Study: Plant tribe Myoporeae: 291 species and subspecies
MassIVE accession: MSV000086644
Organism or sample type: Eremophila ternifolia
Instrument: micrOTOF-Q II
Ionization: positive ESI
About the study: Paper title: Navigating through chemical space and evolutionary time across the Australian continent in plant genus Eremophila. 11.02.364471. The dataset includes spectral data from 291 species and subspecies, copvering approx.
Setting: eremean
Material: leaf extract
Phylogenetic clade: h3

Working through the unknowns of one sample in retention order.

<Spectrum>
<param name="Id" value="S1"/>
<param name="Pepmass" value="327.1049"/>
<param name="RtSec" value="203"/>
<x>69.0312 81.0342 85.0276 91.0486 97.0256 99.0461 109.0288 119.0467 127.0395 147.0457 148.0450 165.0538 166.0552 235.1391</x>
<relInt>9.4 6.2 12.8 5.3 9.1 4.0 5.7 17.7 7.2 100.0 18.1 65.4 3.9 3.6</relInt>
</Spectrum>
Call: [M+H]+ of C15H18O8; probably Coumaroyl Hexoside, O=C(C=Cc1ccc(O)cc1)OC1OC(CO)C(O)C(O)C1O or a near isomer. Likely class: Cinnamic acids and derivatives.
Structure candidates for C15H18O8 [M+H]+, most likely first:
- 0.32 Coumaroyl Hexoside, O=C(C=Cc1ccc(O)cc1)OC1OC(CO)C(O)C(O)C1O
- 0.07 O=C(O)C=Cc1ccc(OC2OC(CO)C(O)C(O)C2O)cc1
- 0.04 O=C(C=Cc1ccccc1O)OC1OC(CO)C(O)C(O)C1O
- 0.03 O=C(C=Cc1ccc(O)cc1)OCC1OC(O)C(O)C(O)C1O
- 0.03 O=c1ccc2c(o1)CC(OC1OC(CO)C(O)C(O)C1O)C=C2
- 0.51 none of these
Annotated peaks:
- 81.0342: C5H5O+
- 85.0276: C4H5O2+
- 109.0288: C6H5O2+
- 127.0395: C6H7O3+
- 147.0457: C9H7O2+ (C6H12O6 lost)
- 165.0538: C9H9O3+ (C6H10O5 lost)

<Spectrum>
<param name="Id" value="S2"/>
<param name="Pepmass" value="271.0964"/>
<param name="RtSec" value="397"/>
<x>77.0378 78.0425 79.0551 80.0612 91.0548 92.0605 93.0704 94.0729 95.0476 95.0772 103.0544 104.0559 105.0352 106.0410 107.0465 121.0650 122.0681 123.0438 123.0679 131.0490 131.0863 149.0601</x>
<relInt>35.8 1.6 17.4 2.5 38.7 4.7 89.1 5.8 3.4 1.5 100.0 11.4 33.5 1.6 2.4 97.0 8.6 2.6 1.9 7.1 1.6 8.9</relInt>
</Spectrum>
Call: C16H15O4+; most likely C16H14O4 as [M+H]+. No structure assigned.
Annotated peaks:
- 77.0378: C6H5+ (C10H10O4 lost)
- 79.0551: C6H7+ (C10H8O4 lost)
- 91.0548: C7H7+ (C9H8O4 lost)
- 93.0704: C7H9+ (C9H6O4 lost)
- 103.0544: C8H7+ (C8H8O4 lost)
- 105.0352: C7H5O+ (C9H10O3 lost)
- 121.0650: C8H9O+ (C8H6O3 lost)
- 131.0490: C9H7O+ (C7H8O3 lost)
- 149.0601: C9H9O2+ (C7H6O2 lost)

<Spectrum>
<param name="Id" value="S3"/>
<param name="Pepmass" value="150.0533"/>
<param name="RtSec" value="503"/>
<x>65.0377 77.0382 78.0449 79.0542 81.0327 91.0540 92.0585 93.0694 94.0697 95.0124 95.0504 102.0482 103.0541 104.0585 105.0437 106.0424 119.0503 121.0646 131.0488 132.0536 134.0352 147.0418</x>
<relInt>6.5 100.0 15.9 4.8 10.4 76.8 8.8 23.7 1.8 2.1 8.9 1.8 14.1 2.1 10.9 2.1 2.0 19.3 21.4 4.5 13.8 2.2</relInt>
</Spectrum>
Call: Ion formula probably C8H8NO2+. A better scan would help confirm this.
Annotated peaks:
- 65.0377: C5H5+ (C3H3NO2 lost)
- 77.0382: C6H5+ (C2H3NO2 lost)
- 79.0542: C6H7+ (C2HNO2 lost)
- 81.0327: C5H5O+ (C3H3NO lost)
- 91.0540: C7H7+ (CHNO2 lost)
- 95.0504: C6H7O+ (C2HNO lost)

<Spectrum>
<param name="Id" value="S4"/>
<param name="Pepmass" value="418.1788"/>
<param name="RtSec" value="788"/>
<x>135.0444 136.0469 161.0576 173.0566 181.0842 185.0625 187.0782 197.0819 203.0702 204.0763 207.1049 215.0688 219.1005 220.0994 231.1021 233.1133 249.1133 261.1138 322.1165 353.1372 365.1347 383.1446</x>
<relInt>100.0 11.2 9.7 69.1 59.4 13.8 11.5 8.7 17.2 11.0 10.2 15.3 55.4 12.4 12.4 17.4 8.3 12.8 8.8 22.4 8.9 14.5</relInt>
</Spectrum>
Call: Probably not a sample metabolite as such: calcium adduct ion, CaC17H32NO8+.

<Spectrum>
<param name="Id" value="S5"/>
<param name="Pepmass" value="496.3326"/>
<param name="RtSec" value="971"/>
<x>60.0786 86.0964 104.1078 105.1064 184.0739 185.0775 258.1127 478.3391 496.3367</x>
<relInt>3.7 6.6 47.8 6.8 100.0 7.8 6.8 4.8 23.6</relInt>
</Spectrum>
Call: Composition C24H51NO7P+; not identified further. A better scan would help confirm this.
Annotated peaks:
- 86.0964: C5H12N+
- 104.1078: C5H14NO+
- 496.3367: C24H51NO7P+ (precursor)
